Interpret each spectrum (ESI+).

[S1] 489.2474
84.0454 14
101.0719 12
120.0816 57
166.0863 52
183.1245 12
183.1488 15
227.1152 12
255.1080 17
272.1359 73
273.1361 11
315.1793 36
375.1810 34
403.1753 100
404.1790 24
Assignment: Small ions: 120.0816 C8H10N+, 101.0719 C4H9N2O+, 84.0454 C4H6NO+. Possible markers: 120.0816 (phenylalanine immonium). Eluted at 3.9 min.

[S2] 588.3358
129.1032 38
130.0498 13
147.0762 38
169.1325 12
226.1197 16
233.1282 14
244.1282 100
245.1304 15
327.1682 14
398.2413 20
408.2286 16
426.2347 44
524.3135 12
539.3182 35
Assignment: Unassigned. Eluted at 3.9 min.

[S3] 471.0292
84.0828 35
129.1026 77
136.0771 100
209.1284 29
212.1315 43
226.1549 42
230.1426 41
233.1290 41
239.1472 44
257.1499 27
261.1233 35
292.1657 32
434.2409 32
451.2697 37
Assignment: Small ions: 136.0771 C8H10NO+. Possible markers: 136.0771 (tyrosine immonium). Eluted at 3.9 min.

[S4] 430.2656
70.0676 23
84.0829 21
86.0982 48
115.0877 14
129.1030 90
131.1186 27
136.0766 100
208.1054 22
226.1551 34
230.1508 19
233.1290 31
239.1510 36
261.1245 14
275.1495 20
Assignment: Small ions: 115.0877 C5H11N2O+. Eluted at 3.9 min.

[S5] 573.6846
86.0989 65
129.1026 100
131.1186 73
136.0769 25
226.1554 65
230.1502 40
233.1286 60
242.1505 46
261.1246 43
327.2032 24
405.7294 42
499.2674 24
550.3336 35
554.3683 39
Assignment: Small ions: 136.0769 C8H10NO+. Possible markers: 136.0769 (tyrosine immonium). Eluted at 3.9 min.

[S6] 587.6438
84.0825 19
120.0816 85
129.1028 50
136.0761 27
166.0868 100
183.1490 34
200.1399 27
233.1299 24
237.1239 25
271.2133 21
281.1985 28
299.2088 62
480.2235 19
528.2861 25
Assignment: Small ions: 120.0816 C8H10N+. Possible markers: 120.0816 (phenylalanine immonium). Eluted at 3.9 min.

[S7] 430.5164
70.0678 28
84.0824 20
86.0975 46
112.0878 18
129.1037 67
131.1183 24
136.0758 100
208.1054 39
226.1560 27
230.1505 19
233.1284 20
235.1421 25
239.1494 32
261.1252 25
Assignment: Small ions: 129.1037 C6H13N2O+, 86.0975 C5H12N+. Possible markers: 86.0975 (leucine or isoleucine immonium). Eluted at 3.9 min.

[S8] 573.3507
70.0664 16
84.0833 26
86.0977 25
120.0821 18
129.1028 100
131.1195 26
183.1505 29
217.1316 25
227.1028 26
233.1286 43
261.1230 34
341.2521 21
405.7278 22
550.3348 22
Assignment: Small ions: 131.1195 C6H15N2O+, 120.0821 C8H10N+, 86.0977 C5H12N+, 70.0664 C4H8N+. Possible markers: 120.0821 (phenylalanine immonium), 86.0977 (leucine or isoleucine immonium), 70.0664 (proline immonium). Eluted at 3.9 min.

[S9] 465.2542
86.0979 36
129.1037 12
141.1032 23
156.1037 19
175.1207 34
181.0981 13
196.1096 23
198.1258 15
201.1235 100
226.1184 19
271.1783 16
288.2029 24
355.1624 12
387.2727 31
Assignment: Small ions: 156.1037 C8H14NO2+, 129.1037 C6H13N2O+, 86.0979 C5H12N+. Possible markers: 86.0979 (leucine or isoleucine immonium). Eluted at 4.0 min.

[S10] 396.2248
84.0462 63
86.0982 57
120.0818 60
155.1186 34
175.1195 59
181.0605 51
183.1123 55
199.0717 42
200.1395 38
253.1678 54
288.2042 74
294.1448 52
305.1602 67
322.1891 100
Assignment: Small ions: 120.0818 C8H10N+. Possible markers: 120.0818 (phenylalanine immonium). Eluted at 4.0 min.

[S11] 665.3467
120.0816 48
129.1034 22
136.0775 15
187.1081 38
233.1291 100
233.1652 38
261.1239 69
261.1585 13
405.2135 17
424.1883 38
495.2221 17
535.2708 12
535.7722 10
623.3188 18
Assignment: Small ions: 136.0775 C8H10NO+, 129.1034 C6H13N2O+, 120.0816 C8H10N+. Possible markers: 120.0816 (phenylalanine immonium). Eluted at 4.0 min.

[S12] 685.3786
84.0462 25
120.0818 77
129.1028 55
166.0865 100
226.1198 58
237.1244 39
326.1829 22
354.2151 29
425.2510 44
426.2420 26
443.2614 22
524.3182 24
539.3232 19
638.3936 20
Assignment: Neutral losses: C6H10O4 to 539.3232. Small ions: 120.0818 C8H10N+. Possible markers: 120.0818 (phenylalanine immonium). Eluted at 4.1 min.

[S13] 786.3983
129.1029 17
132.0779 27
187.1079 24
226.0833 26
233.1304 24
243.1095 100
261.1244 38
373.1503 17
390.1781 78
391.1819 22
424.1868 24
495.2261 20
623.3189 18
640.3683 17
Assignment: No confident match or formula. Eluted at 4.1 min.

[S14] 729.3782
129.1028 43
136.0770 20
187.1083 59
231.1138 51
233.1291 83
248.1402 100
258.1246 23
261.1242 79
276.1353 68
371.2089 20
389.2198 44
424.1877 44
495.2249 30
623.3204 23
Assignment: Small ions: 136.0770 C8H10NO+. Possible markers: 136.0770 (tyrosine immonium). Eluted at 4.1 min.

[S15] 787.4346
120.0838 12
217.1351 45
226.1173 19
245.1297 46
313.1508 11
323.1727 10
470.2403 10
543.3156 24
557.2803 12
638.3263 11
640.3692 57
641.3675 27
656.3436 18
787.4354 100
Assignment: [M+H]+ of C38H58N8O10; a weak lead is CC(C)CC(NC(=O)C(NC(=O)C(CO)NC(=O)C(CCC(N)=O)NC(=O)C1CCCN1C(=O)C1CCCN1C(=O)C(N)Cc1ccccc1)C(C)C)C(=O)O or something close to it. Likely class: Polypeptides. Eluted at 4.2 min.
Ranked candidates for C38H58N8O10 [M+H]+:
- CC(C)CC(NC(=O)C(NC(=O)C(CO)NC(=O)C(CCC(N)=O)NC(=O)C1CCCN1C(=O)C1CCCN1C(=O)C(N)Cc1ccccc1)C(C)C)C(=O)O (56%)
- other (44%)
Assigned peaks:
- 787.4354: C38H59N8O10+ precursor
- 640.3692: C29H50N7O9+
- 557.2803: C31H41O9+
- 245.1297: C14H17N2O2+
- 217.1351: C13H17N2O+

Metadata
Source given for the study: food metagenome
MS platform: maXis
Preparation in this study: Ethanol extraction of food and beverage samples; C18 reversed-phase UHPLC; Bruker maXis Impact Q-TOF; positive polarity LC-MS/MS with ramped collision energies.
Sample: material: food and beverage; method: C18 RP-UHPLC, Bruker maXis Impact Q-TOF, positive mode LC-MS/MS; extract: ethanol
Project: Global Foodomics dataset 3500
Keywords: food
